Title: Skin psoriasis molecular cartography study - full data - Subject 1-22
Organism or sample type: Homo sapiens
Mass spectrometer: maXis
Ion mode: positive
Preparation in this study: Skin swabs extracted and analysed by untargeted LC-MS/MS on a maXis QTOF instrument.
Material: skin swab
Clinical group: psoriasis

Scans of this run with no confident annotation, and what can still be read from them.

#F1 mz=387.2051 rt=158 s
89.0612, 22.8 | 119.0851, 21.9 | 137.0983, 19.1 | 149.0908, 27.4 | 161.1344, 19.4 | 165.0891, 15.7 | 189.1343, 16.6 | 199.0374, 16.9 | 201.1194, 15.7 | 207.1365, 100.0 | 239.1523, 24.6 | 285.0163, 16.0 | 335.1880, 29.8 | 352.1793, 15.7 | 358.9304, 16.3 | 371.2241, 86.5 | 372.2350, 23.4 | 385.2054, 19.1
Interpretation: Fragments with one fitting formula: 149.0908 C5H13N2O3+, 119.0851 C9H11+. No confident formula. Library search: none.

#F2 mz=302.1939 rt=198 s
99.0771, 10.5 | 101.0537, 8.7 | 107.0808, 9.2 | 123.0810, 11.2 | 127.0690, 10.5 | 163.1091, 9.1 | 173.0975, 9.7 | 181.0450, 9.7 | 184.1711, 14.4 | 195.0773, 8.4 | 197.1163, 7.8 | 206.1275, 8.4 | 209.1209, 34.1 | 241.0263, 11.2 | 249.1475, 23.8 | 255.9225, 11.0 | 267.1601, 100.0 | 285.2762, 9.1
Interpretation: Tentative composition C15H28NO5+.
Peak assignments: 123.0810: C8H11O+ (C7H17NO4 lost) | 197.1163: C11H17O3+ (C4H11NO2 lost) | 249.1475: C15H21O3+ (2 H2O + NH3 lost) | 267.1601: C15H23O4+ (H2O + NH3 lost)

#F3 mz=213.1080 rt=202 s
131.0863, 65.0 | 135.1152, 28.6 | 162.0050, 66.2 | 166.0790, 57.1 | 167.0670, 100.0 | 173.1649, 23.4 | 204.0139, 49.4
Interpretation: Mass differences fit C2H6O to 167.0670. No confident formula. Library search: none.

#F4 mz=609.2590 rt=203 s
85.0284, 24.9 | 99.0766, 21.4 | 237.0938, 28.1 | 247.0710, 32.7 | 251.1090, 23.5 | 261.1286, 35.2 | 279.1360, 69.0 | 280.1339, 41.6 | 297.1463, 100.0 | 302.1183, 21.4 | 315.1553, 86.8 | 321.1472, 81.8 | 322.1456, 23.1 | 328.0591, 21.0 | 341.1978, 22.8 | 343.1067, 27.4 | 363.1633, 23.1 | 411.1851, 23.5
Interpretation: Tentative composition C30H41O13+. A better scan would help confirm this.

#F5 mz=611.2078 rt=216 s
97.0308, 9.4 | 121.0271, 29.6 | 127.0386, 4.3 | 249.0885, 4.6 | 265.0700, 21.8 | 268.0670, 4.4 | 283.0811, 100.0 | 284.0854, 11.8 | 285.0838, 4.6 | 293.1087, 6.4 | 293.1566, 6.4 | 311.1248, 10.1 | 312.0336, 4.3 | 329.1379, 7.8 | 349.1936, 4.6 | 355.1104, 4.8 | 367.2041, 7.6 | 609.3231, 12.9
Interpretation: Tentative formulas, best first: C27H35N2O14+ (score 0.15, explains 86%). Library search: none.

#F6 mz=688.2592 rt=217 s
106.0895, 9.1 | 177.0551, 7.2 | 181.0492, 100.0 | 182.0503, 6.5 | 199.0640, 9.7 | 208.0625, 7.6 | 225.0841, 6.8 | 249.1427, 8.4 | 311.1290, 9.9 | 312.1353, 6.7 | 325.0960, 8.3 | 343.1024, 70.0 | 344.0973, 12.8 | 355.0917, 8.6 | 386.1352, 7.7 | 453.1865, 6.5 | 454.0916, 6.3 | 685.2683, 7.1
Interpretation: Tentative composition C34H42NO14+.
Peak assignments: 177.0551: C10H9O3+ | 181.0492: C9H9O4+ | 311.1290: C19H19O4+ | 343.1024: C15H19O9+ | 344.0973: C14H18NO9+ | 453.1865: C26H29O7+

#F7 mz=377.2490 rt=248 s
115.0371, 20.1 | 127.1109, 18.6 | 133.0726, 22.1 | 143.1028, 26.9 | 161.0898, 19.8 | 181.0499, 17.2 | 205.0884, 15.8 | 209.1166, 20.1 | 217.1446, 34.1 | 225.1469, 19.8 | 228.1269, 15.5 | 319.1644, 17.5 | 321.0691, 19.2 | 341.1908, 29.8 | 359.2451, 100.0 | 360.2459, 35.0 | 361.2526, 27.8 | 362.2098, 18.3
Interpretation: No confident formula. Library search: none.

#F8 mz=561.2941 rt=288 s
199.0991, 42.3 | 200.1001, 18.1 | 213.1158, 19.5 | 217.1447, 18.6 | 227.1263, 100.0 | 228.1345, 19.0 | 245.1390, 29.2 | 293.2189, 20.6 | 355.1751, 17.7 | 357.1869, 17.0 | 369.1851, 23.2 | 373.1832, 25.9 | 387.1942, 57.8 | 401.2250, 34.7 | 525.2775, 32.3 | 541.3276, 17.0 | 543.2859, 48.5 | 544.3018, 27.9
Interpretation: Mass differences fit H2O to 543.2859. No confident formula. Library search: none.
